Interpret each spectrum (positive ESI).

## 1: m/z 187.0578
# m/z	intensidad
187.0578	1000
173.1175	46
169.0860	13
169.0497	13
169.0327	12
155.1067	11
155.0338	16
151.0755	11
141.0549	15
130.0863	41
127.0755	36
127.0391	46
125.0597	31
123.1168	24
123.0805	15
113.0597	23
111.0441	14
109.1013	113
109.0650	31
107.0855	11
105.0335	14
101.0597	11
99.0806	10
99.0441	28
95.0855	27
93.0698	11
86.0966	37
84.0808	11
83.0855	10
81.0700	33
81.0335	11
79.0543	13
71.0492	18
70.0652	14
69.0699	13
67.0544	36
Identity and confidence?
Small ions: 101.0597 C5H9O2+, 71.0492 C4H7O+. No confident formula. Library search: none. Retention time: 401 s.

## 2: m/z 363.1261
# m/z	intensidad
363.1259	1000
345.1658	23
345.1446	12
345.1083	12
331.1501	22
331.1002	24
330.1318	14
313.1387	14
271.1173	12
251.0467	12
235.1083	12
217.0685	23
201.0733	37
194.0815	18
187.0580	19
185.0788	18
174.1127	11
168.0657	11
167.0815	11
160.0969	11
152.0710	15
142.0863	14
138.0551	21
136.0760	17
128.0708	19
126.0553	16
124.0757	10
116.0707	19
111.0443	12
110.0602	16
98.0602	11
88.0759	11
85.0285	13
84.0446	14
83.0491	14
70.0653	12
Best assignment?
Neutral losses: CH4O to 331.1002, C6H10O4 to 217.0685, C6H10O5 to 201.0733. Small ions: 174.1127 C8H16NO3+, 168.0657 C8H10NO3+, 167.0815 C8H11N2O2+, 160.0969 C7H14NO3+, 152.0710 C8H10NO2+, 142.0863 C7H12NO2+, 138.0551 C7H8NO2+, 136.0760 C8H10NO+, 128.0708 C6H10NO2+, 126.0553 C6H8NO2+, 124.0757 C7H10NO+, 116.0707 C5H10NO2+, 111.0443 C6H7O2+, 110.0602 C6H8NO+, 98.0602 C5H8NO+, 88.0759 C4H10NO+, 85.0285 C4H5O2+, 84.0446 C4H6NO+, 83.0491 C5H7O+, 70.0653 C4H8N+. No confident formula. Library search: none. Retention time: 401 s.

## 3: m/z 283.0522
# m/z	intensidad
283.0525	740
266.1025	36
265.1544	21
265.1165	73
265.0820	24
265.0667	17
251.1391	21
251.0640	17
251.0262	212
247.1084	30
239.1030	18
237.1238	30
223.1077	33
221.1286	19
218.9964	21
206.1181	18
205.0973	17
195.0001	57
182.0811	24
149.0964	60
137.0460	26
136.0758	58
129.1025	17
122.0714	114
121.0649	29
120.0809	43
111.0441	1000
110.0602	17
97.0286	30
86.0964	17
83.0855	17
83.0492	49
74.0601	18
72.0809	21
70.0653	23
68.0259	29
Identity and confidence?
Neutral losses: CH4O to 251.0262. Ranked ion formulas (unconfirmed): C17H12ClO2+ (48% of fragment height). Under C17H12ClO2+: peaks explained: 251.0262 C16H8ClO+, 111.0441 C6H7O2+, 83.0492 C5H7O+. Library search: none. Retention time: 402 s.

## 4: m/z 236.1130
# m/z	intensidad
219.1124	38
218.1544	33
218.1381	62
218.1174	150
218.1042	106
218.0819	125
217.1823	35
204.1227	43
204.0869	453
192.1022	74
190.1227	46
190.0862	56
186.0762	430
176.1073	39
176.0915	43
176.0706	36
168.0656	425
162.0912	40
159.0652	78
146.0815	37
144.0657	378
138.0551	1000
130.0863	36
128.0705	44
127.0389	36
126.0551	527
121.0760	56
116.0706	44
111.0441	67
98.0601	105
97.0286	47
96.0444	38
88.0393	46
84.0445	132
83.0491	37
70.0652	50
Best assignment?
[M+H]+ of C9H17NO6; probably Methyl 2-acetamido-2-deoxy-glucopyranoside, COC1OC(CO)C(O)C(O)C1NC(C)=O or a near isomer. Class: Organooxygen compounds. Retention time: 403 s.
Annotated peaks: m/z 204.0869 C8H14NO5+ (CH4O lost) | m/z 186.0762 C8H12NO4+ (CH6O2 lost) | m/z 176.0915 C7H14NO4+ (C2H4O2 lost) | m/z 168.0656 C8H10NO3+ (CH8O3 lost) | m/z 159.0652 C7H11O4+ (C2H7NO2 lost) | m/z 144.0657 C6H10NO3+ (C3H8O3 lost) | m/z 138.0551 C7H8NO2+ (C2H10O4 lost) | m/z 128.0705 C6H10NO2+ | m/z 126.0551 C6H8NO2+ | m/z 116.0706 C5H10NO2+ | m/z 111.0441 C6H7O2+ | m/z 98.0601 C5H8NO+ | m/z 97.0286 C5H5O2+ | m/z 88.0393 C3H6NO2+ | m/z 84.0445 C4H6NO+ | m/z 70.0652 C4H8N+

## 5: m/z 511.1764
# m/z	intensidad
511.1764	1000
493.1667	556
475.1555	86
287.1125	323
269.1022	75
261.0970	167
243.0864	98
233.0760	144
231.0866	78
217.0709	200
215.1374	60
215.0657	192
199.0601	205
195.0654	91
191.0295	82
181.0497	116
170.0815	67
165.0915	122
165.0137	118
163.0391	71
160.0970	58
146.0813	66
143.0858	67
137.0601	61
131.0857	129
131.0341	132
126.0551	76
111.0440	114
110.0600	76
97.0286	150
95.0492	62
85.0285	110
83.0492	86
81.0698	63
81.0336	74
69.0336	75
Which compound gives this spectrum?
Neutral losses: H2O to 493.1667, 2 H2O to 475.1555. Small ions: 170.0815 C8H12NO3+, 165.0915 C10H13O2+, 160.0970 C7H14NO3+, 146.0813 C6H12NO3+, 143.0858 C11H11+, 137.0601 C8H9O2+, 131.0857 C10H11+, 131.0341 C5H7O4+, 126.0551 C6H8NO2+, 111.0440 C6H7O2+, 110.0600 C6H8NO+, 97.0286 C5H5O2+, 95.0492 C6H7O+, 85.0285 C4H5O2+, 83.0492 C5H7O+, 81.0698 C6H9+, 81.0336 C5H5O+, 69.0336 C4H5O+. No confident formula. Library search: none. Retention time: 404 s.

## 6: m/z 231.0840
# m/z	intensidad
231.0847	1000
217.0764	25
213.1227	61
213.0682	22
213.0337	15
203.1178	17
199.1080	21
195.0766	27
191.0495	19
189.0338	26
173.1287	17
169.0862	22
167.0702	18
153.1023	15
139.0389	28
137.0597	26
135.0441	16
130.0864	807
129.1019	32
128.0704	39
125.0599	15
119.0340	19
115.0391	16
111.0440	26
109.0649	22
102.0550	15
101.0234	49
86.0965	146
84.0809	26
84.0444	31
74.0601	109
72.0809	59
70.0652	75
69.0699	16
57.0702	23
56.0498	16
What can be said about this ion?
Small ions: 74.0601 C3H8NO+, 72.0809 C4H10N+, 70.0652 C4H8N+. No confident formula. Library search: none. Retention time: 406 s.

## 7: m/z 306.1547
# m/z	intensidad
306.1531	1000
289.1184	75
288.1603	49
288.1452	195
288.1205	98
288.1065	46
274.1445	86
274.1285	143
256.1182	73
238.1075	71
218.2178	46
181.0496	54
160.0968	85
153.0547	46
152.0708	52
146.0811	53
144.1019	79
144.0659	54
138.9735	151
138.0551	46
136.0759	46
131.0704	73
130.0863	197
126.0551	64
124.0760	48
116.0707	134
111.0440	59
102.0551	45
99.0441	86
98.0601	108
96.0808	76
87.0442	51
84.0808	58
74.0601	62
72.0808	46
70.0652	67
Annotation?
Ion C13H24NO7+, likely [M+H]+ of C13H23NO7; structure open. Retention time: 406 s.
Annotated peaks: m/z 306.1531 C13H24NO7+ (precursor) | m/z 288.1452 C13H22NO6+ (H2O lost) | m/z 288.1205 C13H20O7+• | m/z 274.1285 C12H20NO6+ (CH4O lost) | m/z 256.1182 C12H18NO5+ (CH6O2 lost) | m/z 238.1075 C12H16NO4+ (CH8O3 lost) | m/z 160.0968 C7H14NO3+ | m/z 153.0547 C8H9O3+ | m/z 152.0708 C8H10NO2+ | m/z 146.0811 C6H12NO3+ | m/z 144.1019 C7H14NO2+ | m/z 144.0659 C6H10NO3+ | m/z 138.0551 C7H8NO2+ | m/z 136.0759 C8H10NO+ | m/z 131.0704 C6H11O3+ | m/z 130.0863 C6H12NO2+ | m/z 126.0551 C6H8NO2+ | m/z 124.0760 C7H10NO+ | m/z 116.0707 C5H10NO2+ | m/z 111.0440 C6H7O2+ | m/z 102.0551 C4H8NO2+ | m/z 99.0441 C5H7O2+ | m/z 98.0601 C5H8NO+ | m/z 96.0808 C6H10N+ | m/z 87.0442 C4H7O2+ | m/z 84.0808 C5H10N+ | m/z 74.0601 C3H8NO+ | m/z 72.0808 C4H10N+ | m/z 70.0652 C4H8N+

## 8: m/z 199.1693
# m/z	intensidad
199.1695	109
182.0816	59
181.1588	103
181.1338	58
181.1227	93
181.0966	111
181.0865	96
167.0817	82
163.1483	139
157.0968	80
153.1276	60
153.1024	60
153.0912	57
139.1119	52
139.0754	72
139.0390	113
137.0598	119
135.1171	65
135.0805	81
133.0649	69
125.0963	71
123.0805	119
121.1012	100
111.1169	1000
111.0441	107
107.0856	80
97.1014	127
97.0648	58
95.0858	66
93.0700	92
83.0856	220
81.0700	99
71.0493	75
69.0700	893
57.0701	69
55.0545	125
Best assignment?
[M+H]+ of C12H22O2; a weak lead is 5-Dodecanolide, CCCCCCCC1CCCC(=O)O1 or something close to it. Class: Lactones. Retention time: 406 s.
Annotated peaks: m/z 199.1695 C12H23O2+ (precursor) | m/z 181.1588 C12H21O+ (H2O lost) | m/z 163.1483 C12H19+ (2 H2O lost) | m/z 153.1276 C10H17O+ (C2H6O lost) | m/z 139.1119 C9H15O+ (C3H8O lost) | m/z 135.1171 C10H15+ (C2H8O2 lost) | m/z 125.0963 C8H13O+ (C4H10O lost) | m/z 121.1012 C9H13+ (C3H10O2 lost) | m/z 111.1169 C8H15+ (C4H8O2 lost) | m/z 107.0856 C8H11+ (C4H12O2 lost) | m/z 97.1014 C7H13+ | m/z 97.0648 C6H9O+ | m/z 95.0858 C7H11+ | m/z 93.0700 C7H9+ | m/z 83.0856 C6H11+ | m/z 81.0700 C6H9+ | m/z 71.0493 C4H7O+ | m/z 69.0700 C5H9+ | m/z 57.0701 C4H9+ | m/z 55.0545 C4H7+
Ranked candidates for C12H22O2 [M+H]+: 5-Dodecanolide, CCCCCCCC1CCCC(=O)O1: 32% | 5,5-dibutyloxolan-2-one, CCCCC1(CCCC)CCC(=O)O1: 5% | not listed: 63%

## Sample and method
Listed for the study as a whole: Synechococcus, environmental samples
Instrument: Q Exactive HF
Study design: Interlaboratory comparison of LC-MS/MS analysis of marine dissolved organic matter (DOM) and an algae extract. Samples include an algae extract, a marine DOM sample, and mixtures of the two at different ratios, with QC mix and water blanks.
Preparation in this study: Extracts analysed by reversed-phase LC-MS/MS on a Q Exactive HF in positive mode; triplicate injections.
Method: positive mode LC-MS/MS, Q Exactive HF
Study: DOM Interlab-LCMS 2021 - Lab24
